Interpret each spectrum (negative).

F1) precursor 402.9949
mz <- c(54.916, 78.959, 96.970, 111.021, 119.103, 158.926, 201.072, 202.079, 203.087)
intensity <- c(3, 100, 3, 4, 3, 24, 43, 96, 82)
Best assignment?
[M-H]- of C9H14N2O12P2, probably Uridine 5'-diphosphate, O=c1ccn(C2OC(COP(=O)(O)OP(=O)(O)O)C(O)C2O)c(=O)[nH]1. Some main peaks are unassigned, so the spectrum may be mixed. The spectrum may be mixed. Retention 6.4 min. Energy setting: 50.

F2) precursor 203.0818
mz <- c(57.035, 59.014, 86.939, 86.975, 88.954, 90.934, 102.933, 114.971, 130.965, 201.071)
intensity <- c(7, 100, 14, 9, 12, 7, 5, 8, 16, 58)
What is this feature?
Small ions: 59.014 C2H3O2-, 57.035 C3H5O-. The spectrum may be mixed. Retention 6.3 min. Energy setting: 60.

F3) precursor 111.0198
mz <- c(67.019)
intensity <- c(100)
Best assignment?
Likely formula C4H4N2O2 ([M-H]-, ion C4H3N2O2-). The spectrum may be mixed. Retention 6.3 min. Energy setting: 30.

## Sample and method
Instrument: Thermo Orbitrap Exploris 120
Run type: pooled QC
Sample: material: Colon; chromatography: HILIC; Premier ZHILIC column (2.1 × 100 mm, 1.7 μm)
Title: In Vivo Metabolic Flux Analysis of Glycolysis and the Pentose Phosphate Pathway Using U-¹³C-Glucose Stable Isotope Tracing
